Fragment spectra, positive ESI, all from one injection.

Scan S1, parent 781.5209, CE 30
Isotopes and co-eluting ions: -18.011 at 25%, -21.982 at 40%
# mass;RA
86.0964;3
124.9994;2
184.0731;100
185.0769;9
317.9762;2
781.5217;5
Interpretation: Best ion formula, uncertain: C43H75NO9P+. tR 347 s.

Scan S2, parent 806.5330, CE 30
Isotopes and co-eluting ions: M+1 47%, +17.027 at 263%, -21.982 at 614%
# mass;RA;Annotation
86.0963;6;C5H12N+
184.0732;100;
185.0763;5;
373.3050;2;
434.9911;2;
623.4647;20;
747.4532;3;
806.5305;4;precursor
Interpretation: Best ion formula, uncertain: C43H78NNaO9P+. This ion alone may not settle the call. tR 346 s.

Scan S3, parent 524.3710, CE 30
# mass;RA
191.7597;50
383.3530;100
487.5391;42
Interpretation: Composition C26H55NO7P+; not identified further. A better scan would help confirm this. The spectrum may be mixed. tR 352 s.

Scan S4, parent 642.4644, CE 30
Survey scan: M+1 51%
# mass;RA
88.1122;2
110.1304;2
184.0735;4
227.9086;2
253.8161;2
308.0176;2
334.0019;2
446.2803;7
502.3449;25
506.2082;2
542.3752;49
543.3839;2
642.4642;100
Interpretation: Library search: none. Formula candidates: C39H65NO4P+ (score 0.53, explains 70%). Assuming C39H65NO4P+: main product ions: 542.3752 C33H53NO3P+, 502.3449 C30H49NO3P+, 446.2803 C26H41NO3P+, 184.0735 C5H15NO4P+, 88.1122 C5H14N+. tR 336 s.

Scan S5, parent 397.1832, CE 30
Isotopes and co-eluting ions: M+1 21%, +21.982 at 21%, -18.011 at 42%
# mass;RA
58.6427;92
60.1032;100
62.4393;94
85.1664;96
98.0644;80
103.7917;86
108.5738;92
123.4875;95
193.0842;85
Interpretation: Composition C18H30NaO8+; not identified further. A better scan would help confirm this. Much of the strong signal is not assigned to this ion. tR 329 s.

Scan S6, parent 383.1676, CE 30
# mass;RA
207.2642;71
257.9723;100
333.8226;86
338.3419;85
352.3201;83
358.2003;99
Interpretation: Best ion formula, uncertain: C17H28NaO8+. This ion alone may not settle the call. The spectrum may be mixed. tR 347 s.

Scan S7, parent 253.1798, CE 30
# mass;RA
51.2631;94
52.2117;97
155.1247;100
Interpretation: Best ion formula, uncertain: C15H25O3+. A better scan would help confirm this. Much of the strong signal is not assigned to this ion. The spectrum may be mixed. tR 347 s.

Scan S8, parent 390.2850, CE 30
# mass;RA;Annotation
57.0698;7;C4H9+
71.0855;13;C5H11+
88.1121;5;C5H14N+
149.0231;100;C8H5O3+
167.0337;13;C8H7O4+
Interpretation: Best ion formula, uncertain: C20H40NO6+. This ion alone may not settle the call. The spectrum may be mixed. tR 341 s.

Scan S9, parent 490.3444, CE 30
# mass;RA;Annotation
59.0602;38;
88.1121;100;
112.9811;30;
318.8727;25;
361.1915;39;C21H30O3P+ (C8H19N lost)
417.2632;38;
Interpretation: Best ion formula, uncertain: C29H49NO3P+. This ion alone may not settle the call. The spectrum may be mixed. tR 353 s.

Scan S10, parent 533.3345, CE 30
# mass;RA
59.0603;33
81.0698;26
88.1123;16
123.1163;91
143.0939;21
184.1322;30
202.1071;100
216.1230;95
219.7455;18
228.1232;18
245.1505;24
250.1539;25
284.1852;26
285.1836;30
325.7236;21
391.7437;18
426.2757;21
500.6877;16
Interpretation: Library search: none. No formula scored well. Small ions: 123.1163 C9H15+, 88.1123 C5H14N+, 81.0698 C6H9+, 59.0603 C2H7N2+. The spectrum may be mixed. tR 328 s.

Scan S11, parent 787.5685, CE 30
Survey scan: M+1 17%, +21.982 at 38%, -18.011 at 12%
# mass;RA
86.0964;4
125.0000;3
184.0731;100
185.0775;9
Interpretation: Best ion formula, uncertain: C43H81NO9P+. tR 338 s.

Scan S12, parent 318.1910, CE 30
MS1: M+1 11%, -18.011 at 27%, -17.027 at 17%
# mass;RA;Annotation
55.0546;40;C4H7+
69.0559;35;
70.0925;35;
97.0648;71;C6H9O+
99.0441;100;C5H7O2+
113.0592;38;C6H9O2+
115.0753;62;C6H11O2+
123.0806;38;C8H11O+ (C7H17NO5 lost)
157.0864;54;C8H13O3+ (C7H15NO3 lost)
214.0791;30;
Interpretation: Best ion formula, uncertain: C15H28NO6+. tR 331 s.

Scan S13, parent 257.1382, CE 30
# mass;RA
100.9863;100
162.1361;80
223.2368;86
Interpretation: Best ion formula, uncertain: C13H21O5+. This ion alone may not settle the call. The spectrum may be mixed. tR 331 s.

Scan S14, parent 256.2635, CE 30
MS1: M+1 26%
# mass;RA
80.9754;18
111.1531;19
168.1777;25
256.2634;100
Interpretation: Best ion formula, uncertain: C16H34NO+. May be an in-source fragment. tR 344 s.

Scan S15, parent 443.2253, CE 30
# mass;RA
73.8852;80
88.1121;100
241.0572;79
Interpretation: Best ion formula, uncertain: C20H36NaO9+. This ion alone may not settle the call. The spectrum may be mixed. tR 341 s.

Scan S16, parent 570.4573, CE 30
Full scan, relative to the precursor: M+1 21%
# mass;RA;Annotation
84.0493;23;
89.0596;100;C4H9O2+
101.0613;27;
133.0860;88;C6H13O3+
Interpretation: Best ion formula, uncertain: C29H64NO9+. A better scan would help confirm this. tR 349 s.

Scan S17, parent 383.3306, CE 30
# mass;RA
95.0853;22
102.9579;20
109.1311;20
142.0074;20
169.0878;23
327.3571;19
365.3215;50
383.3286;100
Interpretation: Composition C27H43O+; not identified further. A better scan would help confirm this. The spectrum may be mixed. tR 330 s.

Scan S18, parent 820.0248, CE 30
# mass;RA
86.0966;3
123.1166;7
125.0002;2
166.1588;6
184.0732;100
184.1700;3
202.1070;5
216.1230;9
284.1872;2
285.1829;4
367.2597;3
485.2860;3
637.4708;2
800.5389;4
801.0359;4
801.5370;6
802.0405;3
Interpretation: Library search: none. No formula scored well. Small ions: 166.1588 C11H20N+, 123.1166 C9H15+. The spectrum may be mixed. tR 341 s.

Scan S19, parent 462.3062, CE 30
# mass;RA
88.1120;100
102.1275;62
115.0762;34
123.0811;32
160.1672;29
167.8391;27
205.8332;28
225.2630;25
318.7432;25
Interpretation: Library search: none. No formula scored well. Small ions: 102.1275 C6H16N+, 88.1120 C5H14N+. The spectrum may be mixed. tR 344 s.

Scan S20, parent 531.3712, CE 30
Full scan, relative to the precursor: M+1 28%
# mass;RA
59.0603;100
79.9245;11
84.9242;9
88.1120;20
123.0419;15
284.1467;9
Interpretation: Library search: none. No formula scored well. Small ions: 88.1120 C5H14N+, 59.0603 C2H7N2+. tR 353 s.

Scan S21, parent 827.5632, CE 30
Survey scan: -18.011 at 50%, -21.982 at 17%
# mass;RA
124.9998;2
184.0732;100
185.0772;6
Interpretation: Best ion formula, uncertain: C45H81NO10P+. What was isolated is the M+1 isotope of that ion. tR 339 s.

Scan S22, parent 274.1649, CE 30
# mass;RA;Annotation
111.0433;57;C6H7O2+ (C7H17NO3 lost)
113.0591;79;C6H9O2+ (C7H15NO3 lost)
139.0499;50;
169.1220;66;C10H17O2+ (C3H7NO3 lost)
190.8396;48;
193.1227;75;C12H17O2+ (CH7NO3 lost)
211.1328;58;C12H19O3+ (CH5NO2 lost)
221.1184;100;
Interpretation: Best ion formula, uncertain: C13H24NO5+. A better scan would help confirm this. The spectrum may be mixed. tR 339 s.

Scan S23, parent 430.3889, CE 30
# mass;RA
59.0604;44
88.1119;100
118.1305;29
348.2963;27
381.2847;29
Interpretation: Best ion formula, uncertain: C25H52NO4+. Much of the strong signal is not assigned to this ion. The spectrum may be mixed. tR 341 s.

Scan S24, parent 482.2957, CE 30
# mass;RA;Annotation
70.0863;30;
89.0596;65;C4H9O2+
100.7612;30;
101.4851;29;
133.0858;100;C6H13O3+
155.7948;36;
189.4894;30;
Interpretation: Composition C22H44NO10+; not identified further. A better scan would help confirm this. The spectrum may be mixed. tR 349 s.

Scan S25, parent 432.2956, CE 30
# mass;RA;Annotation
59.0606;20;
75.8843;17;
88.1117;100;C5H14N+
119.0859;24;C9H11+
135.0828;21;
159.0649;58;C7H11O4+
161.0634;21;
253.0117;17;
269.8318;17;
293.0740;17;
355.2835;42;C21H39O4+ (CH3NO3 lost)
Interpretation: Best ion formula, uncertain: C22H42NO7+. A better scan would help confirm this. The spectrum may be mixed. tR 338 s.

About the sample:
Mass spectrometer: Thermo Orbitrap ID-X Tribrid
Sample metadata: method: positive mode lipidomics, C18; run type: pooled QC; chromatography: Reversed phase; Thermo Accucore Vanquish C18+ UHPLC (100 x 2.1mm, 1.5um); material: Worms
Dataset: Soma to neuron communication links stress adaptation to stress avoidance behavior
